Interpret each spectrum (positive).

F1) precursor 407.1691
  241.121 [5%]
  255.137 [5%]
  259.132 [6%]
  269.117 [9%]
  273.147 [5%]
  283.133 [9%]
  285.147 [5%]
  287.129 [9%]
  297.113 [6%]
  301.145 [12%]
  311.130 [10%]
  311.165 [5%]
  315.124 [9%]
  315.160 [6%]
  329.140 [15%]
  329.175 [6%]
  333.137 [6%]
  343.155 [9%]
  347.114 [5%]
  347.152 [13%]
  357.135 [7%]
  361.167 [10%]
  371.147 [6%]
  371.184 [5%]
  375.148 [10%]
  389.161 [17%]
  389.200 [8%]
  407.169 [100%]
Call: Ion formula C21H27O8+; adduct and structure open. A better scan would help confirm this. Retention time: 5.9 min.

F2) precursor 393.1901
  245.115 [19%] = C15H17O3+ (loss of C6H12O4)
  255.101 [20%]
  255.138 [19%] = C17H19O2+ (loss of C4H10O5)
  259.132 [17%] = C16H19O3+ (loss of C5H10O4)
  269.152 [20%] = C18H21O2+ (loss of C3H8O5)
  273.111 [28%] = C16H17O4+ (loss of C5H12O3)
  273.147 [18%] = C17H21O3+ (loss of C4H8O4)
  283.132 [19%] = C18H19O3+ (loss of C3H10O4)
  287.127 [26%] = C17H19O4+ (loss of C4H10O3)
  287.162 [20%] = C18H23O3+ (loss of C3H6O4)
  297.147 [24%] = C19H21O3+ (loss of C2H8O4)
  301.106 [19%]
  301.142 [27%] = C18H21O4+ (loss of C3H8O3)
  315.122 [36%] = C18H19O5+ (loss of C3H10O2)
  315.158 [41%] = C19H23O4+ (loss of C2H6O3)
  319.154 [17%] = C18H23O5+ (loss of C3H6O2)
  329.173 [27%] = C20H25O4+ (loss of CH2O2 + H2O)
  333.134 [34%]
  333.165 [28%]
  343.153 [22%] = C20H23O5+ (loss of CH6O2)
  347.148 [32%] = C19H23O6+ (loss of C2H6O)
  347.186 [26%]
  357.168 [21%] = C21H25O5+ (loss of 2 H2O)
  361.128 [25%]
  361.158 [24%]
  375.140 [28%]
  375.179 [38%] = C21H27O6+ (loss of H2O)
  393.191 [100%] = precursor
Call: Ion C21H29O7+, likely [M+H]+ of C21H28O7; structure open. (p = 0.77). Retention time: 6.3 min.

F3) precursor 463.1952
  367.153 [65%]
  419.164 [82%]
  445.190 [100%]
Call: Tentative composition C24H31O9+. Retention time: 5.9 min.

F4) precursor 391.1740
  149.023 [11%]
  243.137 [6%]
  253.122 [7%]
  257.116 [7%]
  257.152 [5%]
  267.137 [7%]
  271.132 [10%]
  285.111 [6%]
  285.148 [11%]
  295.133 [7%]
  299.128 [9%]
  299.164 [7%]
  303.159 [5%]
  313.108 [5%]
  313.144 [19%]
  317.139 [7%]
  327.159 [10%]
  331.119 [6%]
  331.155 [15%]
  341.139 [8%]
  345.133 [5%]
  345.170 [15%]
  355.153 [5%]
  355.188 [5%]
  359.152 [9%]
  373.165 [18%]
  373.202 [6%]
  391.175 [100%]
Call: Ion C21H27O7+, likely [M+H]+ of C21H26O7; structure open. Retention time: 6.1 min.

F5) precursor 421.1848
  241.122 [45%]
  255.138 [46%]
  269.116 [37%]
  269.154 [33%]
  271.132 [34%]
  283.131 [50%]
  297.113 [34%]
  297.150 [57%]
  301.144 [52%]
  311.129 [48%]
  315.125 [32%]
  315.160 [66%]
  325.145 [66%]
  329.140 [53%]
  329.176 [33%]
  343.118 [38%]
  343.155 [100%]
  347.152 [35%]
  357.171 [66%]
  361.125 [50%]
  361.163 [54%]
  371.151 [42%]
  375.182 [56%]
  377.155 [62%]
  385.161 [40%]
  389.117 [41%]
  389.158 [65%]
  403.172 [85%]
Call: Neutral losses: CH4O to 389.158, C2H4O2 to 361.163, C6H12O6 to 241.122. Retention time: 6.1 min.

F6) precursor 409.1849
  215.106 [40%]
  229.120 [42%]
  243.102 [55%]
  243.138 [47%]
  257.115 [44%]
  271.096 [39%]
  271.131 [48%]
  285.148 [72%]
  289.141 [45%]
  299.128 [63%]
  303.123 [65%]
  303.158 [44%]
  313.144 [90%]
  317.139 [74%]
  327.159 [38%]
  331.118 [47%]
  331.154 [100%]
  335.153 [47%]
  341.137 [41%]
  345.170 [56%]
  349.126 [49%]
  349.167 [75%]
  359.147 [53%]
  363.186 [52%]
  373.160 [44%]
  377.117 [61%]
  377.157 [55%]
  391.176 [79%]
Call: Ion C21H29O8+, likely [M+H]+ of C21H28O8; structure open. Retention time: 6.2 min.

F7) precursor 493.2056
  109.064 [44%] = C7H9O+
  123.080 [49%] = C8H11O+
  149.095 [40%] = C10H13O+
  205.085 [42%] = C12H13O3+
  219.101 [43%] = C13H15O3+
  231.100 [47%] = C14H15O3+
  257.116 [45%] = C16H17O3+
  281.117 [43%] = C18H17O3+
  299.127 [50%] = C18H19O4+ (loss of C7H14O6)
  327.121 [58%] = C19H19O5+ (loss of C6H14O5)
  327.158 [53%] = C20H23O4+ (loss of C5H10O6)
  337.142 [48%]
  341.139 [42%]
  355.118 [45%]
  369.171 [71%]
  383.184 [42%] = C23H27O5+ (loss of C2H6O5)
  397.164 [41%] = C23H25O6+ (loss of C2H8O4)
  401.163 [60%]
  411.180 [44%] = C24H27O6+ (loss of CH6O4)
  415.178 [76%]
  431.166 [50%]
  433.152 [51%]
  443.172 [44%]
  449.173 [100%]
  461.143 [72%]
  461.192 [87%]
  475.157 [77%]
  475.204 [96%]
Call: Tentative composition C25H33O10+. (p = 0.55). Retention time: 6.0 min.

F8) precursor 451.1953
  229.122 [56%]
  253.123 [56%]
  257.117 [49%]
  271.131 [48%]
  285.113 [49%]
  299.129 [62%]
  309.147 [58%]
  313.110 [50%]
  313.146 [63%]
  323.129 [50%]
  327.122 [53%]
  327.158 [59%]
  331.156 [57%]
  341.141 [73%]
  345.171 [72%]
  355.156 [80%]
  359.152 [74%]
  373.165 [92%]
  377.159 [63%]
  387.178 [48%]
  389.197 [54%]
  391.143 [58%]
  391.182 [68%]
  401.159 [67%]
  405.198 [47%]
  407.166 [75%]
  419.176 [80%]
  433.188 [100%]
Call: Ion C23H31O9+, likely [M+H]+ of C23H30O9; structure open. Retention time: 6.3 min.

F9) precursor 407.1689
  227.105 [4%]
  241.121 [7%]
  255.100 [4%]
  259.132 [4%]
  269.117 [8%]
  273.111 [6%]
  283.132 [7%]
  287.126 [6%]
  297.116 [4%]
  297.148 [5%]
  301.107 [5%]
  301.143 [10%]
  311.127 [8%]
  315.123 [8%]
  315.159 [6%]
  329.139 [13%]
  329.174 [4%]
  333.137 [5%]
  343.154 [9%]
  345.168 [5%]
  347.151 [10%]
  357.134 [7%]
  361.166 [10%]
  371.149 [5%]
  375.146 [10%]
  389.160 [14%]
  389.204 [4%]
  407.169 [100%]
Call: Ion C21H27O8+, likely [M+H]+ of C21H26O8; structure open. Retention time: 5.9 min.

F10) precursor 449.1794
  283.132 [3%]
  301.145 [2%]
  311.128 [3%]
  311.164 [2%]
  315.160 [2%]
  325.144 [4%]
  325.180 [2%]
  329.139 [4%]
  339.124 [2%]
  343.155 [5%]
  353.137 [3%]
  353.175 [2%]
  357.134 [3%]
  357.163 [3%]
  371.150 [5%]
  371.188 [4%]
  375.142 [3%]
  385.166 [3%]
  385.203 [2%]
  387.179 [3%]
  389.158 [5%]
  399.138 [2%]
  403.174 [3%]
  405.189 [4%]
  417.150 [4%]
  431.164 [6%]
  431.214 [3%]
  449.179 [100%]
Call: Ion formula C23H29O9+; adduct and structure open. A better scan would help confirm this. Retention time: 6.3 min.

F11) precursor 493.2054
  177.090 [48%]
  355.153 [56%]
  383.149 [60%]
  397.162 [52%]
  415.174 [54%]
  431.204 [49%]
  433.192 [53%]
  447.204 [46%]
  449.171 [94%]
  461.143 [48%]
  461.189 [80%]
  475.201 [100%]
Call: Ion formula C25H33O10+; adduct and structure open. A better scan would help confirm this. Retention time: 6.3 min.

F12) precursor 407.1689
  241.121 [7%] = C16H17O2+ (loss of C5H10O6)
  255.137 [5%] = C17H19O2+ (loss of C4H8O6)
  269.116 [6%] = C17H17O3+ (loss of C4H10O5)
  273.109 [5%]
  283.132 [7%] = C18H19O3+ (loss of C3H8O5)
  285.147 [5%] = C18H21O3+ (loss of C3H6O5)
  287.126 [8%] = C17H19O4+ (loss of C4H8O4)
  297.115 [5%]
  297.145 [5%]
  301.142 [10%] = C18H21O4+ (loss of C3H6O4)
  311.127 [8%] = C19H19O4+ (loss of C2H8O4)
  311.163 [5%] = C20H23O3+ (loss of CH4O5)
  315.128 [6%]
  315.158 [6%] = C19H23O4+ (loss of C2H4O4)
  329.138 [12%] = C19H21O5+ (loss of C2H6O3)
  329.174 [7%] = C20H25O4+ (loss of CH2O4)
  333.134 [6%]
  343.154 [8%] = C20H23O5+ (loss of CH2O2 + H2O)
  343.190 [5%]
  345.168 [6%] = C20H25O5+ (loss of CH2O3)
  347.150 [13%]
  357.132 [7%] = C20H21O6+ (loss of CH6O2)
  361.165 [8%]
  371.184 [5%]
  375.145 [10%]
  389.156 [13%]
  389.200 [6%]
  407.167 [100%] = precursor
Call: Ion C21H27O8+, likely [M+H]+ of C21H26O8; structure open. (p = 0.87). Retention time: 6.1 min.

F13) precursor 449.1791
  297.116 [3%] = C11H21O9+ (loss of C12H8)
  297.141 [3%]
  301.140 [3%]
  311.127 [3%] = C19H19O4+ (loss of C4H10O5)
  325.142 [4%] = C20H21O4+ (loss of C3H8O5)
  329.139 [4%]
  339.123 [3%]
  339.159 [2%]
  343.155 [4%]
  353.139 [3%]
  357.134 [4%]
  357.171 [2%]
  363.181 [5%]
  367.153 [2%] = C22H23O5+ (loss of CH6O4)
  371.147 [5%] = C21H23O6+ (loss of C2H6O3)
  371.187 [2%]
  375.143 [2%] = C20H23O7+ (loss of C3H6O2)
  385.162 [3%] = C22H25O6+ (loss of CH2O2 + H2O)
  387.179 [3%] = C22H27O6+ (loss of CH2O3)
  389.157 [4%] = C21H25O7+ (loss of C2H4O2)
  399.143 [2%] = C22H23O7+ (loss of CH6O2)
  403.175 [4%]
  405.145 [3%]
  405.189 [4%] = C22H29O7+ (loss of CO2)
  417.153 [4%] = C22H25O8+ (loss of CH4O)
  431.164 [6%]
  431.221 [2%]
  449.181 [100%] = precursor
Call: Tentative composition C23H29O9+. (p = 0.86). Retention time: 6.0 min.

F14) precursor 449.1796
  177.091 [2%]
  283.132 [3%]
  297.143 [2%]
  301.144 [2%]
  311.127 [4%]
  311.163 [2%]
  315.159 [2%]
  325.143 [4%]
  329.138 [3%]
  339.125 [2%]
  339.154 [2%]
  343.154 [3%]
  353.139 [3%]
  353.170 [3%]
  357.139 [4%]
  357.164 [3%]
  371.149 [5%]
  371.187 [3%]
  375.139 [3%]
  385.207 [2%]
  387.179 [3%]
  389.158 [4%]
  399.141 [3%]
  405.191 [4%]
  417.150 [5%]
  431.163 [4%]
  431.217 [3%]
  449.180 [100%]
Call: Tentative composition C23H29O9+. Retention time: 6.2 min.

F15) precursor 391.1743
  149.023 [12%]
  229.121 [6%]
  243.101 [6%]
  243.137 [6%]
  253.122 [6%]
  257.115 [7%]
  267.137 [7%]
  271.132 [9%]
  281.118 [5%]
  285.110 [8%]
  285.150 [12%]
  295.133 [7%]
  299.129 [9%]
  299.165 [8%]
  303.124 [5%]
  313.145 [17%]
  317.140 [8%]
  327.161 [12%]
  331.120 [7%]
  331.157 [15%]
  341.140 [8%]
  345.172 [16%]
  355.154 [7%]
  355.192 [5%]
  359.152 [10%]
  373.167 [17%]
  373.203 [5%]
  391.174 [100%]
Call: Ion formula C21H27O7+; adduct and structure open. A better scan would help confirm this. Retention time: 6.1 min.

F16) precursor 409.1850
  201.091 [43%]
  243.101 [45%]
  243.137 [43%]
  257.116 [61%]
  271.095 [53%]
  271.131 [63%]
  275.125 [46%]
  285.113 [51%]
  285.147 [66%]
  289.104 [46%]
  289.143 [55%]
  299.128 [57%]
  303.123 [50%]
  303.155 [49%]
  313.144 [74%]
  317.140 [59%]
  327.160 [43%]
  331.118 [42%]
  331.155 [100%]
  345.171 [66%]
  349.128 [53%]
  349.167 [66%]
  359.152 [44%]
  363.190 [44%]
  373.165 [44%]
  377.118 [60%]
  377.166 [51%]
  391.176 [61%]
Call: Ion formula C21H29O8+; adduct and structure open. A better scan would help confirm this. Retention time: 6.0 min.

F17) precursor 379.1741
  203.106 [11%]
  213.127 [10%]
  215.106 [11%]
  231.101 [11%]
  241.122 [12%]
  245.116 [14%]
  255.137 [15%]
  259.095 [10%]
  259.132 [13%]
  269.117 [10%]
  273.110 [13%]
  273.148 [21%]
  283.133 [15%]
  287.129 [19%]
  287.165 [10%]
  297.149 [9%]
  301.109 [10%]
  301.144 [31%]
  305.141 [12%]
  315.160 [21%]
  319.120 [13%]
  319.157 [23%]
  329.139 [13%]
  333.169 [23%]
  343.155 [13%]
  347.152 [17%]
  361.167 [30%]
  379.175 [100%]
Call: Ion formula C20H27O7+; adduct and structure open. A better scan would help confirm this. Retention time: 6.2 min.

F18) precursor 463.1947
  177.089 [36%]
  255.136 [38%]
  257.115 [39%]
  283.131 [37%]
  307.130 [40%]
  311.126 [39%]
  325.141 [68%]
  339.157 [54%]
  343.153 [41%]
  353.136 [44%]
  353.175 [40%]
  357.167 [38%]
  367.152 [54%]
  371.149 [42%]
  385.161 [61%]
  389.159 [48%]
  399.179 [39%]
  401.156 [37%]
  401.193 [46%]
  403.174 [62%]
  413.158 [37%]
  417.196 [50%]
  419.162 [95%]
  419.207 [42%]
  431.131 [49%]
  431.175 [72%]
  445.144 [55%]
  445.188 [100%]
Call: Ion formula C24H31O9+; adduct and structure open. A better scan would help confirm this. Retention time: 6.2 min.

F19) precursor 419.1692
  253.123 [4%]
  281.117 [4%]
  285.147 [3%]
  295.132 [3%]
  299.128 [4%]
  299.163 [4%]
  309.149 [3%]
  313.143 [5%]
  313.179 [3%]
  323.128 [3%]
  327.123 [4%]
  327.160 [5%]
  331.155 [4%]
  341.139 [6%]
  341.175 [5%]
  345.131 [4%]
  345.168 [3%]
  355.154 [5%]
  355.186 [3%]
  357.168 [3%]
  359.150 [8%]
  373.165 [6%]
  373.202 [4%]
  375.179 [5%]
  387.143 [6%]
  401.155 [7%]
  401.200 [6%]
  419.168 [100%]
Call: Tentative composition C22H27O8+. Retention time: 6.0 min.

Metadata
Source given for the study: environmental samples
Acquired on: Q Exactive
Setting: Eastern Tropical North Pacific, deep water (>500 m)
Material: deep seawater dissolved organic matter
Dataset: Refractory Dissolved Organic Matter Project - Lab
